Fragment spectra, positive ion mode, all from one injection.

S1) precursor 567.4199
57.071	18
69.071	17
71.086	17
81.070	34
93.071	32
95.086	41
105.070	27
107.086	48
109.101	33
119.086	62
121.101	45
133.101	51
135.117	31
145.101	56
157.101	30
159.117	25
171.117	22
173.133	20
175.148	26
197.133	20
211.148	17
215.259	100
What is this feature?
Likely formula C40H54O2 ([M+H]+, ion C40H55O2+). (p = 0.83).
Peak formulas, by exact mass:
- 57.071 C4H9+
- 69.071 C5H9+
- 71.086 C5H11+
- 81.070 C6H9+
- 93.071 C7H9+
- 95.086 C7H11+
- 105.070 C8H9+
- 107.086 C8H11+
- 109.101 C8H13+
- 119.086 C9H11+
- 133.101 C10H13+
- 145.101 C11H13+
- 157.101 C12H13+
- 159.117 C12H15+
- 171.117 C13H15+
- 173.133 C13H17+
- 175.148 C13H19+
- 197.133 C15H17+
Structure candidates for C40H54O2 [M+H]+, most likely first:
- 0.11 Diatoxanthin, CC(C#CC1=C(C)CC(O)CC1(C)C)=CC=CC(C)=CC=CC=C(C)C=CC=C(C)C=CC1=C(C)CC(O)CC1(C)C
- 0.89 other

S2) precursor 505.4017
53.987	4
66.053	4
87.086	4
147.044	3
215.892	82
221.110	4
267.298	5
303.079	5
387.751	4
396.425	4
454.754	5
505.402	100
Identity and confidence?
Ion formula C33H54NaO2+; adduct and structure open. This ion alone may not settle the call.

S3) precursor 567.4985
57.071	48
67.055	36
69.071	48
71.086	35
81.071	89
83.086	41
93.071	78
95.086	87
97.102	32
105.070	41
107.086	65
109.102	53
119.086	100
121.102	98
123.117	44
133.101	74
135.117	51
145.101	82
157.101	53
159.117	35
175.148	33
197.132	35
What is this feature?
Ion formula probably C35H67O5+.
Peak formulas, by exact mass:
- 57.071 C4H9+
- 67.055 C5H7+
- 69.071 C5H9+
- 71.086 C5H11+
- 81.071 C6H9+
- 83.086 C6H11+
- 93.071 C7H9+
- 95.086 C7H11+
- 97.102 C7H13+
- 105.070 C8H9+
- 107.086 C8H11+
- 109.102 C8H13+
- 119.086 C9H11+
- 133.101 C10H13+
- 145.101 C11H13+
- 157.101 C12H13+
- 159.117 C12H15+
- 175.148 C13H19+
